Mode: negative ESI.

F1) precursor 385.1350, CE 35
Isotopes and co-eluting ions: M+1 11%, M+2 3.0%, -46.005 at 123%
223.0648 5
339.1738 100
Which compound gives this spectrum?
Ion formula probably C14H25O12-. A better scan would help confirm this. Much of the strong signal is not assigned to this ion. It comes off at 26.2 min.

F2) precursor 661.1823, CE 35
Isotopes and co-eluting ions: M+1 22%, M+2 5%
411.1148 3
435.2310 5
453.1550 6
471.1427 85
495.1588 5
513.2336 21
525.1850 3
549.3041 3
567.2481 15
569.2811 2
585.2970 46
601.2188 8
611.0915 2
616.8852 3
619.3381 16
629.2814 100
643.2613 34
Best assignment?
Ion formula probably C22H36F3O19-. This ion alone may not settle the call. Much of the strong signal is not assigned to this ion. It comes off at 25.3 min.

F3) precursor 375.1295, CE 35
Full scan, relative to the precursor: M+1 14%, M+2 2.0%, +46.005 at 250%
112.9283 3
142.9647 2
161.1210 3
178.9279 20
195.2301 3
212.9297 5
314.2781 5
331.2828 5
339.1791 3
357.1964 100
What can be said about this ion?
Ion formula C16H23O10-; adduct and structure open. This ion alone may not settle the call. Much of the strong signal is not assigned to this ion. It comes off at 26.3 min.

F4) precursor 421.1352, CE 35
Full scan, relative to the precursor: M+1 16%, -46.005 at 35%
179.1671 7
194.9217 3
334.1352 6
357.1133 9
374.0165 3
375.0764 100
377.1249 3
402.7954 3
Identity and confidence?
Ion formula probably C17H25O12-. A better scan would help confirm this. Much of the strong signal is not assigned to this ion. It comes off at 25.9 min.

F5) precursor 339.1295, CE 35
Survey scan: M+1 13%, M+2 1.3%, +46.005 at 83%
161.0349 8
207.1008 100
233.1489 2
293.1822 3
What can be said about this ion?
Ion formula probably C13H23O10-. This ion alone may not settle the call. It comes off at 26.1 min.

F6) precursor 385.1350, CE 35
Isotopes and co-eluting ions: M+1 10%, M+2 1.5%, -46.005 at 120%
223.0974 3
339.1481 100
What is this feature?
Ion formula probably C14H25O12-. A better scan would help confirm this. Much of the strong signal is not assigned to this ion. It comes off at 26.1 min.

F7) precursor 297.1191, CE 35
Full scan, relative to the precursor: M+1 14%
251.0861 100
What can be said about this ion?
Ion formula probably C11H21O9-. A better scan would help confirm this. Much of the strong signal is not assigned to this ion. It comes off at 26.0 min.

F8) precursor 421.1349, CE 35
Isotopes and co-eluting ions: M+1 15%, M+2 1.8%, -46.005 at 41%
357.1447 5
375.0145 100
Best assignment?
Ion formula C17H25O12-; adduct and structure open. A better scan would help confirm this. Much of the strong signal is not assigned to this ion. It comes off at 26.5 min.

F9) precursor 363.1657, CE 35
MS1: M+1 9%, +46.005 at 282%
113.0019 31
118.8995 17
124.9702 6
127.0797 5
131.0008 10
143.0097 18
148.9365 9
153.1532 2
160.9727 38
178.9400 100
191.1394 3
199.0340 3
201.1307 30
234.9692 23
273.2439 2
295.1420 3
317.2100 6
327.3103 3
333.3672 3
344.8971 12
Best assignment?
Ion formula probably C16H27O9-. This ion alone may not settle the call. Much of the strong signal is not assigned to this ion. It comes off at 25.8 min.

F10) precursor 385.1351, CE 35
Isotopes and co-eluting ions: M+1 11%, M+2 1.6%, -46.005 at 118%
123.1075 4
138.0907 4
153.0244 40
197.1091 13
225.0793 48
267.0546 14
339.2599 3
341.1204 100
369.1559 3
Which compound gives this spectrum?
Ion formula probably C14H25O12-. A better scan would help confirm this. Much of the strong signal is not assigned to this ion. It comes off at 26.2 min.

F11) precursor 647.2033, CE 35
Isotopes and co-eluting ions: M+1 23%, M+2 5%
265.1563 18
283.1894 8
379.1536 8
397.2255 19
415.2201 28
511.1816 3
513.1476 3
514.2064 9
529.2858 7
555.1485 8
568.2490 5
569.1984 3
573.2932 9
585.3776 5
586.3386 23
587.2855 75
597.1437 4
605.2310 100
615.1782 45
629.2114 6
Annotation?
Ion formula probably C24H39O20-. A better scan would help confirm this. Much of the strong signal is not assigned to this ion. It comes off at 25.9 min.

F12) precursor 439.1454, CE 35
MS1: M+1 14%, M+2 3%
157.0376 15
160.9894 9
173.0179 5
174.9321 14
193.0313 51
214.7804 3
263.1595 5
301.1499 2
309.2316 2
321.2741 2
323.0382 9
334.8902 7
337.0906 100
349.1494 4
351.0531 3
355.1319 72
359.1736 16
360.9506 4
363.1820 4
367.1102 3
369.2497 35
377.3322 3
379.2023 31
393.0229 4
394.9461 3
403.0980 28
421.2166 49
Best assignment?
Ion formula probably C17H27O13-. A better scan would help confirm this. Much of the strong signal is not assigned to this ion. It comes off at 26.3 min.

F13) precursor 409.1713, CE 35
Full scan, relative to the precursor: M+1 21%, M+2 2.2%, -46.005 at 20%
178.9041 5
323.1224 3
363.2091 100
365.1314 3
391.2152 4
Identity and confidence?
Ion formula probably C17H29O11-. A better scan would help confirm this. Much of the strong signal is not assigned to this ion. It comes off at 25.7 min.

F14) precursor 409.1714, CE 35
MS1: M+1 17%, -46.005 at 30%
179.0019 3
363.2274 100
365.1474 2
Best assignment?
Ion formula C17H29O11-; adduct and structure open. A better scan would help confirm this. Much of the strong signal is not assigned to this ion. It comes off at 26.2 min.

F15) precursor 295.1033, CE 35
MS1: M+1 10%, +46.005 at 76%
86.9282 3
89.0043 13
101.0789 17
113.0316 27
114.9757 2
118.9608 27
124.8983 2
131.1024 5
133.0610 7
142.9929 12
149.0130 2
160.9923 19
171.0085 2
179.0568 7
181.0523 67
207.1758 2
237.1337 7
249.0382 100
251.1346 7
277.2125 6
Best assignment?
Candidate ion formulas, none certain: C12H15N4O5- 0.13. It comes off at 26.5 min.

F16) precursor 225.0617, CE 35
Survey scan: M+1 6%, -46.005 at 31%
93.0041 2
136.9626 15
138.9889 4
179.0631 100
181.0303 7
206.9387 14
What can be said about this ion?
Ion formula probably C7H13O8-. A better scan would help confirm this. Much of the strong signal is not assigned to this ion. It comes off at 25.6 min.

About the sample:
Listed for the study as a whole: Petroselinum crispum, blank sample
Instrument: LTQ-FT (Thermo Fisher Scientific)
This injection: tissue: shoot; treatment: greenhouse grown, 34S labeled; organism: Petroselinum crispum; cultivar: Paramount
Study: LC-MS analysis of parsley
